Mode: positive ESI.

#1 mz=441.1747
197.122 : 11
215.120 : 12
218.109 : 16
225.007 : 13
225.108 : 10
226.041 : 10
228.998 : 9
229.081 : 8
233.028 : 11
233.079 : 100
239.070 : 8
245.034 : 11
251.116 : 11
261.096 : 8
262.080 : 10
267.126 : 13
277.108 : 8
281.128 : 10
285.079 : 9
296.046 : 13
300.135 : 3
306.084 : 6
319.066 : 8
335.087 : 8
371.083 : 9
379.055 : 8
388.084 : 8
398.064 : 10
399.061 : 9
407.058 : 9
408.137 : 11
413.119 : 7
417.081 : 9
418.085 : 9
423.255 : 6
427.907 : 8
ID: Candidate ion formulas, none certain: C22H25N4O6+ (score 0.08, explains 79%). RT = 2.3 min

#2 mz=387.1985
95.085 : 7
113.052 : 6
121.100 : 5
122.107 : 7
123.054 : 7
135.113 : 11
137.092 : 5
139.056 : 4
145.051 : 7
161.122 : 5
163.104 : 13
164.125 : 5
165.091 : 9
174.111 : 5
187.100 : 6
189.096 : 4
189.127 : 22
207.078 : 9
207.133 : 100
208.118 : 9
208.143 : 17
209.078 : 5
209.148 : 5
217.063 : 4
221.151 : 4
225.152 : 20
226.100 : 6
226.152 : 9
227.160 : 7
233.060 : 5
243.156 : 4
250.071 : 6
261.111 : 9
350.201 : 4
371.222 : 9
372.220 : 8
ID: Fragment formulas: 189.127 C13H17O+, 165.091 C10H13O2+. Tentative composition C19H31O8+. Much of the strong signal is not assigned to this ion. RT = 2.4 min

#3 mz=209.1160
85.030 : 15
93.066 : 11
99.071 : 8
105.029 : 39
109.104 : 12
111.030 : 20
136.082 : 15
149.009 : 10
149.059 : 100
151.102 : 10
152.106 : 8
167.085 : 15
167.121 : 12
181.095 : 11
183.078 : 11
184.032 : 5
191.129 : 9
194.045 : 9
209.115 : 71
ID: Tentative composition C12H17O3+. This scan alone may not settle the call. RT = 2.7 min

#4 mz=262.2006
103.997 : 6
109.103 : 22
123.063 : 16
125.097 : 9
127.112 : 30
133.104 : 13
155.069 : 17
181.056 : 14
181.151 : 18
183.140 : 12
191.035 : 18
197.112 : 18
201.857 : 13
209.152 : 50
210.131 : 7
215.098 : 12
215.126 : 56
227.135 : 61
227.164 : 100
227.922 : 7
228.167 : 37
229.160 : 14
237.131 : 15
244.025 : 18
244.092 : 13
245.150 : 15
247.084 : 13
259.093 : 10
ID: Precursor loses H2O + NH3 to 227.164. Fragments: 227.164 C13H23O3+, 209.152 C13H21O2+. Tentative composition C13H28NO4+. RT = 2.9 min

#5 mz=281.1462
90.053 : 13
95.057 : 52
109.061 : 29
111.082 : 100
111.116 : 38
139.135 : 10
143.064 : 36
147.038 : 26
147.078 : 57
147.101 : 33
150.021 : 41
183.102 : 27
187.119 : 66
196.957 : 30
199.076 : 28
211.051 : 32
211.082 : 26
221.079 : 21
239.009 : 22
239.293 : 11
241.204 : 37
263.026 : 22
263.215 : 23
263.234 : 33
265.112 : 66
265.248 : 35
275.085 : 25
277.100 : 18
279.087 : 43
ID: Low-mass fragments fit 111.116 C8H15+, 90.053 C3H8NO2+. RT = 3.7 min

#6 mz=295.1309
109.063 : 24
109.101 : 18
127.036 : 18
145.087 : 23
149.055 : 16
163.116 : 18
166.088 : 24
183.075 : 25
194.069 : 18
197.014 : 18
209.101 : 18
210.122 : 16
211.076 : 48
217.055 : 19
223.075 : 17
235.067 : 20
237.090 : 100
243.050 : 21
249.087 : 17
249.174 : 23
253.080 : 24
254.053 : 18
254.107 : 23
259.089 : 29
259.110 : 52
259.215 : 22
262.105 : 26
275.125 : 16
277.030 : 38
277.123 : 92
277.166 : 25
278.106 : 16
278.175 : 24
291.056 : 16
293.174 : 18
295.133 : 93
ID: Precursor loses H2O to 277.123, HF to 275.125, 2 H2O to 259.110, C5H7NO3 to 166.088. Candidate ion formulas, none certain: C11H23N2O5S+ (score 0.40, explains 60%). RT = 3.7 min

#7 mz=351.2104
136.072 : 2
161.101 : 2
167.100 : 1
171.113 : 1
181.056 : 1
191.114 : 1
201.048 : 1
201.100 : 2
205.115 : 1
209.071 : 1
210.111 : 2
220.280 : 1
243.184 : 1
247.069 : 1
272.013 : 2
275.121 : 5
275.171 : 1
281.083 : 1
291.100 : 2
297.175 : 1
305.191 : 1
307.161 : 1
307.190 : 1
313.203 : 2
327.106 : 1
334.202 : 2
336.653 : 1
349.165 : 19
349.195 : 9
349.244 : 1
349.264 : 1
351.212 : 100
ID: Tentative composition C18H32NaO5+. This scan alone may not settle the call. RT = 3.7 min

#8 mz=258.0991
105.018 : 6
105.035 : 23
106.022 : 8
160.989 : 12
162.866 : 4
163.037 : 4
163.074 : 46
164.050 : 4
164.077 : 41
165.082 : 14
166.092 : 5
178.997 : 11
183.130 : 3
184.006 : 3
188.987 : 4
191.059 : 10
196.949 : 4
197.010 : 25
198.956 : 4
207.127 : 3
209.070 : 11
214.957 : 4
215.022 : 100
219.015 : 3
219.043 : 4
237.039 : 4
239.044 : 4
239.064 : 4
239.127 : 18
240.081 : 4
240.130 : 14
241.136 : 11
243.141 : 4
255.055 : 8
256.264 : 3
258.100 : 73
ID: Reads as calcium adduct ion (CaC10H20NO4+). RT = 4.0 min

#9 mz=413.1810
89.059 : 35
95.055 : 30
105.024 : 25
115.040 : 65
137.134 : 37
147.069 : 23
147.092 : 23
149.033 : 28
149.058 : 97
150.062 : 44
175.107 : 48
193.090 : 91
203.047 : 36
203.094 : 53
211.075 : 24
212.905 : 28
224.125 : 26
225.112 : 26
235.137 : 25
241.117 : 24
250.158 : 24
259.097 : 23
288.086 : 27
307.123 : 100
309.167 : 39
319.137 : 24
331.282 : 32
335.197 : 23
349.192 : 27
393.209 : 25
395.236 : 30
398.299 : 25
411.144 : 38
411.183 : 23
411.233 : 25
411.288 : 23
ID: Low-mass fragments fit 137.134 C10H17+, 89.059 C4H9O2+. RT = 4.2 min

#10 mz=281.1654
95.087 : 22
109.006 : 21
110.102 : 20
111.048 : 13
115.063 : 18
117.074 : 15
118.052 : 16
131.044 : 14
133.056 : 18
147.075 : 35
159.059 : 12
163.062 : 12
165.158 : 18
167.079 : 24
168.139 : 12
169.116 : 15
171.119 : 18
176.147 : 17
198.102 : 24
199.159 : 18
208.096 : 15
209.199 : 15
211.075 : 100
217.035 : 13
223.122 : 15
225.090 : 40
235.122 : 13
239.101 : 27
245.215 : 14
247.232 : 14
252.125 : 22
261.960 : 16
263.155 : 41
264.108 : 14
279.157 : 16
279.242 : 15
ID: Precursor loses H2O to 263.155. Low-mass fragments fit 95.087 C7H11+. RT = 4.5 min

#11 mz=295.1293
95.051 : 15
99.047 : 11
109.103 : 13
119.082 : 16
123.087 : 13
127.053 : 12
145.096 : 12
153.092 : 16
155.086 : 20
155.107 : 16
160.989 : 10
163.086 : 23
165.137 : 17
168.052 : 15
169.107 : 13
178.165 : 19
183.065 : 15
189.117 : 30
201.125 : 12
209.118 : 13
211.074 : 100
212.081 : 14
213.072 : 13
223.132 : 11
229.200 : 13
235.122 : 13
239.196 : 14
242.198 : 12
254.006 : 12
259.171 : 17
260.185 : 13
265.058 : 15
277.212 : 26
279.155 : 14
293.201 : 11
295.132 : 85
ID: Precursor loses C5H8O4 to 163.086. Low-mass fragments fit 145.096 C6H13N2O2+, 109.103 C8H13+. Candidate ion formulas, none certain: C14H19N2O5+ (score 0.09, explains 63%). RT = 4.6 min

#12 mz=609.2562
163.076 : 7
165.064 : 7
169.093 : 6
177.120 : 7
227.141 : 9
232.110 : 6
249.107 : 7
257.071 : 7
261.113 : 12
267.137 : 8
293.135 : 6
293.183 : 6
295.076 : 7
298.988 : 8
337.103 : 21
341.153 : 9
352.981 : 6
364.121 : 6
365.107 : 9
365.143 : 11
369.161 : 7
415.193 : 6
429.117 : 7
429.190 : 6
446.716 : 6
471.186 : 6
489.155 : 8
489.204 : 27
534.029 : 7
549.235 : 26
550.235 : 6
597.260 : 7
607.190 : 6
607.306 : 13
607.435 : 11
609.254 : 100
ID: Precursor loses C2H4O2 to 549.235, C6H12O6 to 429.190. RT = 4.7 min

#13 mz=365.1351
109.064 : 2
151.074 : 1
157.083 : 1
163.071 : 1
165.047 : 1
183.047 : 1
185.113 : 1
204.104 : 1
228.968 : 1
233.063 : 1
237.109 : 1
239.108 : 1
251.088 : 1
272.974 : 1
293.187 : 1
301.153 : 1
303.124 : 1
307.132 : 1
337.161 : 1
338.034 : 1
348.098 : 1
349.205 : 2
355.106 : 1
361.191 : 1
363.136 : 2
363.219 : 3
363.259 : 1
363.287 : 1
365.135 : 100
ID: Tentative composition C20H22NaO5+. This ion alone may not settle the call. RT = 4.8 min

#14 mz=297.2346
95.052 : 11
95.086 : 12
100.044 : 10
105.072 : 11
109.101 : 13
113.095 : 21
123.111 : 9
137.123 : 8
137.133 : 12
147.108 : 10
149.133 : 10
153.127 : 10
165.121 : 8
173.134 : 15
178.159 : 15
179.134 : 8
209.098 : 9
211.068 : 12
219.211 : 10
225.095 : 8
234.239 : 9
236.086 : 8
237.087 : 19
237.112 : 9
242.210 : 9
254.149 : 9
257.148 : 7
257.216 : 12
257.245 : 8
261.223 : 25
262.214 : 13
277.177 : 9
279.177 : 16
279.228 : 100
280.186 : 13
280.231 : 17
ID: Low-mass fragments fit 165.121 C6H17N2O3+, 149.133 C11H17+, 137.133 C10H17+. RT = 4.9 min

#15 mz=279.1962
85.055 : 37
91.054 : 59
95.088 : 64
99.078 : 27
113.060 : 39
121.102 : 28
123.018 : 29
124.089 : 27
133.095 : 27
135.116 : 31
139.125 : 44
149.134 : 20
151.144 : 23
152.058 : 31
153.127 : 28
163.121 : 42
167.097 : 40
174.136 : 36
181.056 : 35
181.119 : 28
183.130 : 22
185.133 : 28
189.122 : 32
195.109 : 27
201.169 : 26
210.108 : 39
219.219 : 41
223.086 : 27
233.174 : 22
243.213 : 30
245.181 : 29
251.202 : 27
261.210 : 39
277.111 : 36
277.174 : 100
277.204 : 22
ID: Precursor loses CO to 251.202. Low-mass fragments fit 149.134 C11H17+, 121.102 C9H13+. RT = 4.9 min

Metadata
Source given for the study: environmental samples
Mass spectrometer: maXis
Study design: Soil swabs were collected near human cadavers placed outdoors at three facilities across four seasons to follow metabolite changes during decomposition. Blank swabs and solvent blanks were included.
Treatment: cadaver decomposition
Method: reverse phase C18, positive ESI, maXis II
Setting: temperate forest facility
Material: soil swab near human cadaver
Project: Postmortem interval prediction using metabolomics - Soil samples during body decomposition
